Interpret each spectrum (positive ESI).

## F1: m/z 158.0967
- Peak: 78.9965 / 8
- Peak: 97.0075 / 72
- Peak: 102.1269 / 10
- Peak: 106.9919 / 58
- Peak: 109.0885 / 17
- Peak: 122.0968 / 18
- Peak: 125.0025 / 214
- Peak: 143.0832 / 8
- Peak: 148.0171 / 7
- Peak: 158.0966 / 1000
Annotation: Best ion formula, uncertain: C11H12N+. This spectrum alone may not be enough to confirm it. Retention time: 54 s.

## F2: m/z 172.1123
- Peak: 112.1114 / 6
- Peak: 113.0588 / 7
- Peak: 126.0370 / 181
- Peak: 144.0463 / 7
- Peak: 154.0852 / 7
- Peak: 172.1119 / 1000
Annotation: Best ion formula, uncertain: C12H14N+. A better scan would help confirm this. Retention time: 58 s.

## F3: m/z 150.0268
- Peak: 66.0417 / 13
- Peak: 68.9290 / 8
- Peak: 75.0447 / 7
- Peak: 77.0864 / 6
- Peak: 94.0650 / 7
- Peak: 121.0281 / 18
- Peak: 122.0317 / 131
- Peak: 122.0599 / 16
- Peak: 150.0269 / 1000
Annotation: Precursor loses CO to 122.0317. Retention time: 60 s.

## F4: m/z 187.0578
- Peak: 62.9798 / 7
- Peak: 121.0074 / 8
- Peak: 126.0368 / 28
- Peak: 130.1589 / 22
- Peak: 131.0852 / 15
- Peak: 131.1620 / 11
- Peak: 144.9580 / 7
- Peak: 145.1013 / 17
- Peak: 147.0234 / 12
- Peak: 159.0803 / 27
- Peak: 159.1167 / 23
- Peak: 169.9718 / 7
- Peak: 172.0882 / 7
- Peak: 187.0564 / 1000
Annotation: Likely inorganic or metal-containing ion. A better scan would help confirm this. Confidence 0.78. Retention time: 62 s.

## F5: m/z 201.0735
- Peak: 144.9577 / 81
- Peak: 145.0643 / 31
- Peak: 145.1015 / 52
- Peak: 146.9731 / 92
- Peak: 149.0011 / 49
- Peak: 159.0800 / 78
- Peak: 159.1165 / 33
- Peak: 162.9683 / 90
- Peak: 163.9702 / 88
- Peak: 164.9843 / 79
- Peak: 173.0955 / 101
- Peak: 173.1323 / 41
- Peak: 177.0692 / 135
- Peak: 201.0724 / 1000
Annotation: Not annotated. Retention time: 65 s.

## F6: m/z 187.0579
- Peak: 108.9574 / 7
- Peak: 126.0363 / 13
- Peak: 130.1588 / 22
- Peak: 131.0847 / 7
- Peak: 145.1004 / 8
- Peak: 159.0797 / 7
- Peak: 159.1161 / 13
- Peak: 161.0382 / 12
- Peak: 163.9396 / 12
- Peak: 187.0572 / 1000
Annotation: Likely inorganic or metal-containing ion. A better scan would help confirm this. Confidence 0.78. Retention time: 70 s.

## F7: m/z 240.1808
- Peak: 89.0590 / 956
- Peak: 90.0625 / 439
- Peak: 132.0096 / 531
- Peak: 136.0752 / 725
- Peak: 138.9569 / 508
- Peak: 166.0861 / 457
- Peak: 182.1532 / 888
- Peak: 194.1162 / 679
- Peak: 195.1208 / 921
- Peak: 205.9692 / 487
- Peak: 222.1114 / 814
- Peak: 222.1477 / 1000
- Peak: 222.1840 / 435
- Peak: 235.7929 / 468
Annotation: Best ion formula, uncertain: C10H26NO5+. A better scan would help confirm this. Retention time: 73 s.

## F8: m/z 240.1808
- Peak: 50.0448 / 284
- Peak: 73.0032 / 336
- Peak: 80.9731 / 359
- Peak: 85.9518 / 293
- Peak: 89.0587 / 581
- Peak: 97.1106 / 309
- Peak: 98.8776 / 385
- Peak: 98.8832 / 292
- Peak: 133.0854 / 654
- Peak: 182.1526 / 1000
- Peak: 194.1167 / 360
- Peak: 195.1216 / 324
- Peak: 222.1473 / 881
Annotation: Best ion formula, uncertain: C10H26NO5+. A better scan would help confirm this. Retention time: 74 s.

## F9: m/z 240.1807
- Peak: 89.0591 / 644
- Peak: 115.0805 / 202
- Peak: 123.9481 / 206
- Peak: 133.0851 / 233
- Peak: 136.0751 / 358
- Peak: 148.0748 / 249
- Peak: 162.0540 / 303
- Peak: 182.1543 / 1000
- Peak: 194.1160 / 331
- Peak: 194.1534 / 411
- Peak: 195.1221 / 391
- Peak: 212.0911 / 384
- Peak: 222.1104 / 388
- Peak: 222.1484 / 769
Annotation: Precursor loses C2H7N to 195.1221. Best ion formula, uncertain: C10H26NO5+. A better scan would help confirm this. Retention time: 83 s.

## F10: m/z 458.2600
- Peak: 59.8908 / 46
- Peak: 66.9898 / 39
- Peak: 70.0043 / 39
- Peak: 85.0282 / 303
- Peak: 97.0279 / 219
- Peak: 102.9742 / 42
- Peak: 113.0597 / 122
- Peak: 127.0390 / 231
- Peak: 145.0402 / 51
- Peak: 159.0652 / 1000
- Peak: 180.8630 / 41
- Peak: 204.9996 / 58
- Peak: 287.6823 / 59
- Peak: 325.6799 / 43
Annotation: Low-mass fragments fit 159.0652 C7H11O4+, 127.0390 C6H7O3+, 113.0597 C6H9O2+, 85.0282 C4H5O2+. Tentative formulas, best first: C19H40NO11+ (score 0.29, explains 45%). Retention time: 83 s.

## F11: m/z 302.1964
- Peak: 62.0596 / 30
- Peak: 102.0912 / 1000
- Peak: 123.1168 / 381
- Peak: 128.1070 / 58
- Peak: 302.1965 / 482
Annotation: Tentatively CC1(C)CC(OC(=O)CCC(=O)O)CC(C)(C)N1CCO (C15H27NO5, [M+H]+). Confidence 0.65. Retention time: 83 s.
Ranked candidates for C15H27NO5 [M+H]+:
  CC1(C)CC(OC(=O)CCC(=O)O)CC(C)(C)N1CCO (0.65)
  CC1(C)CC(O)CC(C)(C)N1CCOC(=O)CCC(=O)O (0.05)
  CCON1C(C)(C)CC(OC(=O)CCC(=O)O)CC1(C)C (0.04)
  CC(O)N1C(C)(C)CC(OC(=O)CCC(=O)O)CC1(C)C (0.03)
  not listed (0.23)

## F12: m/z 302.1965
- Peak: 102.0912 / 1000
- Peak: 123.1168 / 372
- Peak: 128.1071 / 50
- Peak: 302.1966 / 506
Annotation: Fragment formulas: 128.1071 C7H14NO+, 123.1168 C9H15+, 102.0912 C5H12NO+. Tentatively CC1(C)CC(OC(=O)CCC(=O)O)CC(C)(C)N1CCO (C15H27NO5, [M+H]+). Confidence 0.66. Retention time: 84 s.
Ranked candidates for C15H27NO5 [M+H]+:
  CC1(C)CC(OC(=O)CCC(=O)O)CC(C)(C)N1CCO (0.66)
  CC1(C)CC(O)CC(C)(C)N1CCOC(=O)CCC(=O)O (0.05)
  CCON1C(C)(C)CC(OC(=O)CCC(=O)O)CC1(C)C (0.04)
  CC(O)N1C(C)(C)CC(OC(=O)CCC(=O)O)CC1(C)C (0.03)
  not listed (0.22)

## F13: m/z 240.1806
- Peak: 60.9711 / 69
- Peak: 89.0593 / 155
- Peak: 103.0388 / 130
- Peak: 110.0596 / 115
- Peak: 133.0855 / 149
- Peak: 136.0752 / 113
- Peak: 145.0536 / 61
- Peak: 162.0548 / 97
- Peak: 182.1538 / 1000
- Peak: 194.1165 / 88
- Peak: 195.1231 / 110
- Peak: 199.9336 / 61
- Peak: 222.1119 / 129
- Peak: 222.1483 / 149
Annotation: Precursor loses C2H7N to 195.1231. The ion is C10H26NO5+. A better scan would help confirm this. Retention time: 91 s.

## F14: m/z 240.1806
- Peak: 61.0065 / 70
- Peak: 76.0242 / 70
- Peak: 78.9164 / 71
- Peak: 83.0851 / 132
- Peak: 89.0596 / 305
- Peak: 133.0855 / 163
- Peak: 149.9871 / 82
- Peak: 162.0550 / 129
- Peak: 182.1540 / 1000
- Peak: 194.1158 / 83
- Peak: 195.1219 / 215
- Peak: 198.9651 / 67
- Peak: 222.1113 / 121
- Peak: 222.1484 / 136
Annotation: Precursor loses C2H7N to 195.1219. Peaks explained: 195.1219 C8H19O5+, 89.0596 C4H9O2+. Best ion formula, uncertain: C10H26NO5+. Retention time: 92 s.

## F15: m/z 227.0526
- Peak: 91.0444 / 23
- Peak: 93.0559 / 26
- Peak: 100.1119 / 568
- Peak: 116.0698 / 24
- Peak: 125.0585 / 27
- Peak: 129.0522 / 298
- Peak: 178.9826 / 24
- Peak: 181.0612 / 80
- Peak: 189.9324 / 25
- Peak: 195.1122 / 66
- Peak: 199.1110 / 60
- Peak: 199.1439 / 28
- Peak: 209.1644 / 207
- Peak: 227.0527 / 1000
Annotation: Ion C8H12NaO6+, likely [M+Na]+ of C8H12O6; structure open. Retention time: 95 s.

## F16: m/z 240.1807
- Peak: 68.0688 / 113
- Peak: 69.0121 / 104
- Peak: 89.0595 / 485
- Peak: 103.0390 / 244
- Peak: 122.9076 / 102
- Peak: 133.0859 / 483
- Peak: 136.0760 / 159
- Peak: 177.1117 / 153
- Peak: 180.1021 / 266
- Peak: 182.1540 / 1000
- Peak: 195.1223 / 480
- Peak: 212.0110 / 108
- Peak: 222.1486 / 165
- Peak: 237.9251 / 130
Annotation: Precursor loses C2H7N to 195.1223. Main product ions: 195.1223 C8H19O5+, 103.0390 C4H7O3+, 89.0595 C4H9O2+. Best ion formula, uncertain: C10H26NO5+. Retention time: 100 s.

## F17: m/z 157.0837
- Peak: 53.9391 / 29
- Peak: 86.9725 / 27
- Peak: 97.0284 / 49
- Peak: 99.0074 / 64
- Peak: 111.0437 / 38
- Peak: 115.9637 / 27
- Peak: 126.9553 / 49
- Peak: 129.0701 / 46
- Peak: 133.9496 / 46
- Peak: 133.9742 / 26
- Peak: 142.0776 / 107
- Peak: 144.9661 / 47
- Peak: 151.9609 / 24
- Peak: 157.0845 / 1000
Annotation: Low-mass fragments fit 111.0437 C6H7O2+, 99.0074 C4H3O3+, 97.0284 C5H5O2+. Retention time: 100 s.

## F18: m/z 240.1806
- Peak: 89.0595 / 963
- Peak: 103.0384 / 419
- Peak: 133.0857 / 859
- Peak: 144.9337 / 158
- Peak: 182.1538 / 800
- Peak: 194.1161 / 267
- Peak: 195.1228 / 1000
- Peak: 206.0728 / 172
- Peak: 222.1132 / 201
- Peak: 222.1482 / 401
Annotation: Precursor loses C2H7N to 195.1228. Main product ions: 195.1228 C8H19O5+, 89.0595 C4H9O2+. Best ion formula, uncertain: C10H26NO5+. Retention time: 101 s.

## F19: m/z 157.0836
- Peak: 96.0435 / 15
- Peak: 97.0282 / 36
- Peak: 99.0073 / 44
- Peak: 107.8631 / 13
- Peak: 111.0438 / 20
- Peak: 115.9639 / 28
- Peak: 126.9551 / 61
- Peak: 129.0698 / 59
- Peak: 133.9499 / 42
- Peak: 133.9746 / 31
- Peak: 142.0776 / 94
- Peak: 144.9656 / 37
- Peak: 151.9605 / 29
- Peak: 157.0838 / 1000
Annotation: Low-mass fragments fit 111.0438 C6H7O2+, 99.0073 C4H3O3+, 97.0282 C5H5O2+. Retention time: 101 s.

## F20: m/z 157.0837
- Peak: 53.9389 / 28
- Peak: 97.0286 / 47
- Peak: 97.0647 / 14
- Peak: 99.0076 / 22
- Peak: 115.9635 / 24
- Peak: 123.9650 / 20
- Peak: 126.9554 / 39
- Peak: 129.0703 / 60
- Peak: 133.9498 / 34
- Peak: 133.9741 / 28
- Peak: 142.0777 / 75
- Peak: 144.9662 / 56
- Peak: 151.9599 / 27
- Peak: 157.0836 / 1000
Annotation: Low-mass fragments fit 97.0286 C5H5O2+. Retention time: 110 s.

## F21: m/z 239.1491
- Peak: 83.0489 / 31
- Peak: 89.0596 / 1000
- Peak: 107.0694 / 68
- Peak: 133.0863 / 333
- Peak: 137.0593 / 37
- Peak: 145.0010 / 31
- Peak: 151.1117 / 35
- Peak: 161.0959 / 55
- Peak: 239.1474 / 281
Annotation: Likely pentaethylene glycol, OCCOCCOCCOCCOCCO (C10H22O6, [M+H]+). Likely class: Organooxygen compounds. Confidence 0.88. Retention time: 111 s.
Ranked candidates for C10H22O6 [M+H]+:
  pentaethylene glycol, OCCOCCOCCOCCOCCO (0.88)
  not listed (0.12)

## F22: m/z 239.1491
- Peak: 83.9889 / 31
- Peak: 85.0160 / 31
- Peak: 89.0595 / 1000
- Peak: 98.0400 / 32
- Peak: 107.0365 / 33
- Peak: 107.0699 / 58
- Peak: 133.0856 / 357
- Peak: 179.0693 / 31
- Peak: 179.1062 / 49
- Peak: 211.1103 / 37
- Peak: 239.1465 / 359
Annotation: Peaks explained: 133.0856 C6H13O3+, 107.0699 C4H11O3+, 89.0595 C4H9O2+. Likely pentaethylene glycol, OCCOCCOCCOCCOCCO (C10H22O6, [M+H]+). Likely class: Organooxygen compounds. Confidence 0.87. Retention time: 112 s.
Ranked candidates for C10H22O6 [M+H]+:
  pentaethylene glycol, OCCOCCOCCOCCOCCO (0.87)
  not listed (0.13)

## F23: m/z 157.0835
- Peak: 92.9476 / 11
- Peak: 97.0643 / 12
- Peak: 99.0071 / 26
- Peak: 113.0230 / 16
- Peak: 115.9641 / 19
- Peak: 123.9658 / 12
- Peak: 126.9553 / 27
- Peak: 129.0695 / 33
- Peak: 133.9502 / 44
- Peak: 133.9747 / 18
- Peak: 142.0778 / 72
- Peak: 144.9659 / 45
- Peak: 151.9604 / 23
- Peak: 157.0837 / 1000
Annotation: Low-mass fragments fit 97.0643 C6H9O+. Retention time: 118 s.

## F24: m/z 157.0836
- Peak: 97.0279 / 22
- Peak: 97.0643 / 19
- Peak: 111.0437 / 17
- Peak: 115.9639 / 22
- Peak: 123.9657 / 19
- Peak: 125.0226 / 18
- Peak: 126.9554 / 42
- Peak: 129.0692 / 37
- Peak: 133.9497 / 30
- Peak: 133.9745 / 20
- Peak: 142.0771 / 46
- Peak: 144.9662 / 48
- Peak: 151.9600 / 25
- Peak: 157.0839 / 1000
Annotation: Low-mass fragments fit 111.0437 C6H7O2+, 97.0643 C6H9O+, 97.0279 C5H5O2+. Retention time: 120 s.

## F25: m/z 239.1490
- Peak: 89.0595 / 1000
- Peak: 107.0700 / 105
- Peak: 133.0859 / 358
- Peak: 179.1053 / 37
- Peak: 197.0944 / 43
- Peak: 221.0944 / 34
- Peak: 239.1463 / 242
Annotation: Peaks explained: 133.0859 C6H13O3+, 107.0700 C4H11O3+, 89.0595 C4H9O2+. Likely pentaethylene glycol, OCCOCCOCCOCCOCCO (C10H22O6, [M+H]+). Likely class: Organooxygen compounds. Confidence 0.88. Retention time: 120 s.
Ranked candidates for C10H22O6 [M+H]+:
  pentaethylene glycol, OCCOCCOCCOCCOCCO (0.88)
  not listed (0.12)

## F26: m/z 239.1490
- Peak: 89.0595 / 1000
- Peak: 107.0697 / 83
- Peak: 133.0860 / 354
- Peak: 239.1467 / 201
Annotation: Assigned ions: 133.0860 C6H13O3+, 107.0697 C4H11O3+, 89.0595 C4H9O2+. Likely pentaethylene glycol, OCCOCCOCCOCCOCCO (C10H22O6, [M+H]+). Likely class: Organooxygen compounds. Confidence 0.89. Retention time: 122 s.
Ranked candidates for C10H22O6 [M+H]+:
  pentaethylene glycol, OCCOCCOCCOCCOCCO (0.89)
  not listed (0.11)

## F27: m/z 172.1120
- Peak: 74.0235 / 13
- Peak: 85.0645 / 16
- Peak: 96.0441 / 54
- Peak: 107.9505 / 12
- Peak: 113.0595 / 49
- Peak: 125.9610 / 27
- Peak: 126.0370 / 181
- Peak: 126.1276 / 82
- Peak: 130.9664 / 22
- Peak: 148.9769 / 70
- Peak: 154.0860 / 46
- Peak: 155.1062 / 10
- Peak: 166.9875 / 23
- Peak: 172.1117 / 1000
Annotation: Best ion formula, uncertain: C12H14N+. This spectrum alone may not be enough to confirm it. Retention time: 124 s.

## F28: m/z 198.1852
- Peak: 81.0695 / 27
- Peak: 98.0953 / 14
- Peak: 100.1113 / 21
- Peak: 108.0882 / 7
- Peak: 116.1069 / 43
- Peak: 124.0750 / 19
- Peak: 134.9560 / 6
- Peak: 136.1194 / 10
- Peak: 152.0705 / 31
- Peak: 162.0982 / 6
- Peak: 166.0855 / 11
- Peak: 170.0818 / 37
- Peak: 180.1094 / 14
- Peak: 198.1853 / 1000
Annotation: Main product ions: 116.1069 C6H14NO+, 100.1113 C6H14N+, 81.0695 C6H9+. Ion C12H24NO+, likely [M+H]+ of C12H23NO; structure open. Retention time: 124 s.

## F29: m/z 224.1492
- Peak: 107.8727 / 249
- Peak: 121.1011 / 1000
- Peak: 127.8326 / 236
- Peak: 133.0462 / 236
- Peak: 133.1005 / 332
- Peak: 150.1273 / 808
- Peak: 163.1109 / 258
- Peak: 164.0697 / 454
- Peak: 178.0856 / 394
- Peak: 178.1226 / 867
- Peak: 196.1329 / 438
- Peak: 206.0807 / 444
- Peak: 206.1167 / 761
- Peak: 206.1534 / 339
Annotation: Unassigned. Retention time: 125 s.

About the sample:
Source given for the study: environmental samples
Mass spectrometer: Q Exactive
Preparation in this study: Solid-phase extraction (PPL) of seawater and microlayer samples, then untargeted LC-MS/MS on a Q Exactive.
Setting: seaspray mesocosm
Material: filter
Extract: solid-phase extraction (PPL)
Title: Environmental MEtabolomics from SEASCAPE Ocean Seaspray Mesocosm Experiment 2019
Keywords: Environmental Metabolomics, Seaspray Aerosol, DOM, Dissolved Organic Matter, Exometabolome
MassIVE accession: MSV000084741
